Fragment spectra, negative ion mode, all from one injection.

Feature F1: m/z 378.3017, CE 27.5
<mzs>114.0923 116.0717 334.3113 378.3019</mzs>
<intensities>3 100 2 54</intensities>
<label>"" "C5H10NO2-" "" "C23H40NO3- (precursor)"</label>
Interpretation: Tentatively the lipid FA 18:2 amide of valine (C23H41NO3, [M-H]-).

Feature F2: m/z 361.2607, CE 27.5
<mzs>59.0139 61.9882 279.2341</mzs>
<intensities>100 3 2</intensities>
<label>"C2H3O2-" "" ""</label>
Interpretation: Best ion formula, uncertain: C19H37O6-.

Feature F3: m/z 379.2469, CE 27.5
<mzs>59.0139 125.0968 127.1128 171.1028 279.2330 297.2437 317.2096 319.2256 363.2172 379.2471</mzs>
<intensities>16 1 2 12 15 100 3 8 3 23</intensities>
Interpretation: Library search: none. Formula: undetermined. Fragments with one fitting formula: 171.1028 C9H15O3-, 59.0139 C2H3O2-.

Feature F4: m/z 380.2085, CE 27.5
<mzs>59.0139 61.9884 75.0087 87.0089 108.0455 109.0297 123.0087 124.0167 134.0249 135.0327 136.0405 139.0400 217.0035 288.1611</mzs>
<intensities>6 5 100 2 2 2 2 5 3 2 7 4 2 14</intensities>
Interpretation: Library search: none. Ranked ion formulas (unconfirmed): C20H30NO6-, score 0.79. Top candidate: [M-H]- of C20H31NO6. Assuming C20H30NO6-: assigned ions: 288.1611 C17H22NO3-, 139.0400 C7H7O3-, 136.0405 C7H6NO2-, 75.0087 C2H3O3-, 59.0139 C2H3O2-.

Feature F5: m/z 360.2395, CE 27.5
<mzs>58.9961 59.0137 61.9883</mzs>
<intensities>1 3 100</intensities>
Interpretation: Best ion formula, uncertain: C18H34NO6-.

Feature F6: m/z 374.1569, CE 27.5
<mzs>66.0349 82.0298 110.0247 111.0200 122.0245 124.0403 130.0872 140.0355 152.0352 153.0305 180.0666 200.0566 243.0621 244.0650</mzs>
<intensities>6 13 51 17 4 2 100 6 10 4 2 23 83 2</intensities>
<label>"C4H4N-" "C4H4NO-" "C5H4NO2-" "C4H3N2O2-" "C6H4NO2-" "" "C6H12NO2-" "C6H6NO3-" "C7H6NO3-" "" "" "C8H10NO5-" "C9H11N2O6-" ""</label>
Interpretation: Best ion formula, uncertain: C15H24N3O8-.

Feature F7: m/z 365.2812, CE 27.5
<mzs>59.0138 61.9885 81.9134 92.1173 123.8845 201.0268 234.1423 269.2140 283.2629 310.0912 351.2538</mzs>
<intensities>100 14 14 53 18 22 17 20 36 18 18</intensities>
<label>"C2H3O2-" "" "" "" "" "" "" "C19H27N-•" "C18H35O2- loss of C3H2N2O" "" ""</label>
Interpretation: Best ion formula, uncertain: C21H37N2O3-.

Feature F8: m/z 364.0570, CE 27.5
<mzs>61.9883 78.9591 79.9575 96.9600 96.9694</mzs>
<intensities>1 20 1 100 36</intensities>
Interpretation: Likely inorganic or metal-containing ion.

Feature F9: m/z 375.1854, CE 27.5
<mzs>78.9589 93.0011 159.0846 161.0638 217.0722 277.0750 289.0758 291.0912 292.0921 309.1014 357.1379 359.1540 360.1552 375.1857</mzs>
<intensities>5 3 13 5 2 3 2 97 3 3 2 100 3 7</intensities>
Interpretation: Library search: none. Ranked ion formulas (unconfirmed): C19H27N4O2S-, score 0.14.

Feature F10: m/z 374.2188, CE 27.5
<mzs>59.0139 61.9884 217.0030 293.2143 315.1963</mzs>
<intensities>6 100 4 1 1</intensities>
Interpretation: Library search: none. Ranked ion formulas (unconfirmed): C18H32NO7-, score 0.64. Fragments with one fitting formula: 59.0139 C2H3O2-.

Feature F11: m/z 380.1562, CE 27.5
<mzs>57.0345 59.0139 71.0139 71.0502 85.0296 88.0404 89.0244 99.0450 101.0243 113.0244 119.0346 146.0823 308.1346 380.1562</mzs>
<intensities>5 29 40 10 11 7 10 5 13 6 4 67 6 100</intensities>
<label>"C3H5O-" "C2H3O2-" "C3H3O2-" "C4H7O-" "C4H5O2-" "C3H6NO2-" "C3H5O3-" "C5H7O2-" "C4H5O3-" "C5H5O3-" "C4H7O4-" "C6H12NO3-" "C12H22NO8- loss of C3H4O2" "C15H26NO10- (precursor)"</label>
Interpretation: [M-H]- of C15H27NO10; probably CC(C)(COC1OC(CO)C(O)C(O)C1O)C(O)C(=O)NCCC(=O)O or a near isomer. Class: Fatty Acyls.
Structure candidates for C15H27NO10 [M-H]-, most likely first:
- CC(C)(COC1OC(CO)C(O)C(O)C1O)C(O)C(=O)NCCC(=O)O 71%
- other 29%

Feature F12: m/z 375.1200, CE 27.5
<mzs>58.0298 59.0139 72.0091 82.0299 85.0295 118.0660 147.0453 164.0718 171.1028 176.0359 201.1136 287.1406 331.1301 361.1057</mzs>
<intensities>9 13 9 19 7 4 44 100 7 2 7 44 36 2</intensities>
<label>"C2H4NO-" "C2H3O2-" "C2H2NO2-" "C4H4NO-" "C4H5O2-" "" "C9H7O2-" "C9H10NO2-" "" "" "" "C16H19N2O3- loss of C2O4" "C17H19N2O5- loss of CO2" ""</label>
Interpretation: Likely formula C18H20N2O7 ([M-H]-, ion C18H19N2O7-). Class: Carboxylic acids and derivatives.

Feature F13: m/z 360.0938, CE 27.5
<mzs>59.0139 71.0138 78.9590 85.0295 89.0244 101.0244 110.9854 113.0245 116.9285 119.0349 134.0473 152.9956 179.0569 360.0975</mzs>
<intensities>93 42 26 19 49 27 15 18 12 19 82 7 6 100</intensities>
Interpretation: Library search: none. Formula: undetermined. Fragments with one fitting formula: 134.0473 C5H4N5-, 119.0349 C4H7O4-, 113.0245 C5H5O3-, 101.0244 C4H5O3-, 89.0244 C3H5O3-, 85.0295 C4H5O2-, 71.0138 C3H3O2-, 59.0139 C2H3O2-. Often a marker: 134.0473 (deprotonated adenine), 113.0245 (hexuronic acid or hexose fragment), 89.0244 (lactate); isomers are possible.

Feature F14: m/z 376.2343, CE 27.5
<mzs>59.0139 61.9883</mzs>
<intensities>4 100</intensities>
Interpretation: Best ion formula, uncertain: C18H34NO7-.

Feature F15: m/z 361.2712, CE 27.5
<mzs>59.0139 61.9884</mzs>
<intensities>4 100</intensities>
<label>"C2H3O2-" ""</label>
Interpretation: Best ion formula, uncertain: C18H37N2O5-.

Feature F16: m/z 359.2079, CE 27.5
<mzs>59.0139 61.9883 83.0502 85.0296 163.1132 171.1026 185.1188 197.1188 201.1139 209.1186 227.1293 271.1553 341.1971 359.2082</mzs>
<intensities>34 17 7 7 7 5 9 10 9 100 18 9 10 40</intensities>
<label>"C2H3O2-" "" "C5H7O-" "C4H5O2-" "C11H15O-" "C9H15O3-" "C10H17O3-" "C11H17O3-" "C10H17O4-" "C12H17O3-" "C12H19O4-" "C14H23O5- loss of C4H8O2" "C18H29O6- loss of H2O" "C18H31O7- (precursor)"</label>
Interpretation: Best ion formula, uncertain: C18H31O7-.

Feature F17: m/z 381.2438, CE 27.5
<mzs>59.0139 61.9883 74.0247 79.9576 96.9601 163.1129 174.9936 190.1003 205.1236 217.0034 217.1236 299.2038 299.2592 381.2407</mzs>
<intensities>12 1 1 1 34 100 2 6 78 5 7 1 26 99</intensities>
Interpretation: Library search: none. Formula: undetermined. Fragments with one fitting formula: 163.1129 C11H15O-, 59.0139 C2H3O2-.

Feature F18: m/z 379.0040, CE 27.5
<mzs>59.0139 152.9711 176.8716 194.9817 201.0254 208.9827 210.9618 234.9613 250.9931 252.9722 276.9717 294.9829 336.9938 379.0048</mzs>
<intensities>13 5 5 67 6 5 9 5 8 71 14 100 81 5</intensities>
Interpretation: Likely inorganic or metal-containing ion.

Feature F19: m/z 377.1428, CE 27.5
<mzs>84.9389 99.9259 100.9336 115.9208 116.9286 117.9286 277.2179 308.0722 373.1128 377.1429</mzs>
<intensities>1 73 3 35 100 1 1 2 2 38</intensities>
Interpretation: Probably not a sample metabolite as such: iron adduct ion, FeC16H32NO3Cl-.

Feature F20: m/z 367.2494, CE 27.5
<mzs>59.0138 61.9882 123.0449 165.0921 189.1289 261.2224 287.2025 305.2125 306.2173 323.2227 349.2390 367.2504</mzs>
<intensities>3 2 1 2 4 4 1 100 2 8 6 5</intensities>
<label>"" "" "" "" "" "C18H29O-" "" "C19H29O3- loss of C2H6O2" "" "C19H31O4- loss of C2H4O" "C21H33O4- loss of H2O" "C21H35O5- (precursor)"</label>
Interpretation: [M-H]- of C21H36O5; a weak lead is Beta-Cortol, CC12CCC(O)CC1CCC1C2C(O)CC2(C)C1CCC2(O)C(O)CO or something close to it.
Structure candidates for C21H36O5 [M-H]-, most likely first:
- Beta-Cortol, CC12CCC(O)CC1CCC1C2C(O)CC2(C)C1CCC2(O)C(O)CO 22%
- Carboprost, CCCCCC(C)(O)C=CC1C(O)CC(O)C1CC=CCCCC(=O)O 12%
- CCCCCC(O)C=CC1C(O)CC(O)C1CC=CCCC(C)C(=O)O 7%
- other 59%

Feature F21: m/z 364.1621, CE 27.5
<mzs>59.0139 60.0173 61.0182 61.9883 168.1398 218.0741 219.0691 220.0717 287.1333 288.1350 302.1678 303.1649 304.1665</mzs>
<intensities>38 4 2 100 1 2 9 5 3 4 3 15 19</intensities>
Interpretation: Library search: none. Formula: undetermined. Fragments with one fitting formula: 59.0139 C2H3O2-.

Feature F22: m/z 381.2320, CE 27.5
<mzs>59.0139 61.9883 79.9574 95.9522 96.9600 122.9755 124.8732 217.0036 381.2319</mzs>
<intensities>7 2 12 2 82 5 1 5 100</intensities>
<label>"C2H3O2-" "" "" "" "HO4S-" "C2H3O4S-" "" "" "C18H37O6S- (precursor)"</label>
Interpretation: [M-H]- of C18H38O6S; a weak lead is 2-(2-tetradecoxyethoxy)ethyl hydrogen sulfate, CCCCCCCCCCCCCCOCCOCCOS(=O)(=O)O or something close to it. Class: Organic sulfuric acids and derivatives.
Structure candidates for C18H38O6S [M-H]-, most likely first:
- 2-(2-tetradecoxyethoxy)ethyl hydrogen sulfate, CCCCCCCCCCCCCCOCCOCCOS(=O)(=O)O 59%
- other 41%

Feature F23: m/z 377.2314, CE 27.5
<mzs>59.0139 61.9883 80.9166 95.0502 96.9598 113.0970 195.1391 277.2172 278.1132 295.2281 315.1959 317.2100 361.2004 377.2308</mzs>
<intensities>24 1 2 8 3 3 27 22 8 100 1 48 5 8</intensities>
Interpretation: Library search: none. Formula: undetermined. Neutral losses: C2H4O2 to 317.2100. Fragments with one fitting formula: 95.0502 C6H7O-, 59.0139 C2H3O2-.

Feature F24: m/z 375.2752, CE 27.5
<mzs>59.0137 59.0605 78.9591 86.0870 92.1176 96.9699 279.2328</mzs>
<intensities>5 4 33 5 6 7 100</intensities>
<label>"C2H3O2-" "" "" "" "" "" "C18H31O2- loss of C2H8O4"</label>
Interpretation: Best ion formula, uncertain: C20H39O6-.
Structure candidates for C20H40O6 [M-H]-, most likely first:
- 2-(hydroxymethyl)-6-tetradecoxyoxane-3,4,5-triol, CCCCCCCCCCCCCCOC1OC(CO)C(O)C(O)C1O 12%
- other 88%

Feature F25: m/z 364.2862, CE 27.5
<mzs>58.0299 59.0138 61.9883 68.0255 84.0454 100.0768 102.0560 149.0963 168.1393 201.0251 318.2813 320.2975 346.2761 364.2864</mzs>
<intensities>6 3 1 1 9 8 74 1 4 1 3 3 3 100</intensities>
<label>"C2H4NO-" "" "" "" "C4H6NO-" "C5H10NO-" "C4H8NO2-" "" "C10H18NO-" "" "" "" "" "C22H38NO3- (precursor)"</label>
Interpretation: Tentatively the lipid FA 18:2 amide of gamma-aminobutyric acid (C22H39NO3, [M-H]-).

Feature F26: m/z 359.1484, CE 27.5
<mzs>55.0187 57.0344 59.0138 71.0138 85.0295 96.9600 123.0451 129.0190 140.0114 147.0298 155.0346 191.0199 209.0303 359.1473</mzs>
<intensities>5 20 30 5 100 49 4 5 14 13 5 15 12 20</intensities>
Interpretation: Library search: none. Formula: undetermined. Fragments with one fitting formula: 147.0298 C5H7O5-, 85.0295 C4H5O2-, 71.0138 C3H3O2-, 59.0138 C2H3O2-, 57.0344 C3H5O-, 55.0187 C3H3O-.

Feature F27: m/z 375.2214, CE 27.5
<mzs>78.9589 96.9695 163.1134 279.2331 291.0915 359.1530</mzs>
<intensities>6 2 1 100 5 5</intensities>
<label>"" "" "" "C18H31O2- loss of CH4O3S" "" ""</label>
Interpretation: Best ion formula, uncertain: C19H35O5S-.

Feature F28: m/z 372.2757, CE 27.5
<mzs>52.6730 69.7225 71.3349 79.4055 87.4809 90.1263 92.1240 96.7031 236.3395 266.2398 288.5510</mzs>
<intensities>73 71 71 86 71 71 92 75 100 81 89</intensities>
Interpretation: Best ion formula, uncertain: C20H38NO5-. Some main peaks are unassigned, so the spectrum may be mixed.

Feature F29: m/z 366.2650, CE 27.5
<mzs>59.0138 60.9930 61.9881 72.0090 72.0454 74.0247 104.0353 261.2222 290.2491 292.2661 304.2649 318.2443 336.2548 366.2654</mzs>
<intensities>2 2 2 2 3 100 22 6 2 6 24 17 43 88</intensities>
<label>"" "" "" "" "" "C2H4NO2-" "C3H6NO3-" "C18H29O-" "" "" "C20H34NO- loss of CH2O3" "C20H32NO2- loss of CH4O2" "C20H34NO3- loss of CH2O" "C21H36NO4- (precursor)"</label>
Interpretation: Tentatively the lipid FA 18:2 amide of serine (C21H37NO4, [M-H]-).

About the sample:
Species named by the depositors: Glycine max
Acquired on: Q Exactive
Title: Reference metabolome of Glycine max, several tissues, redundant spectra removed
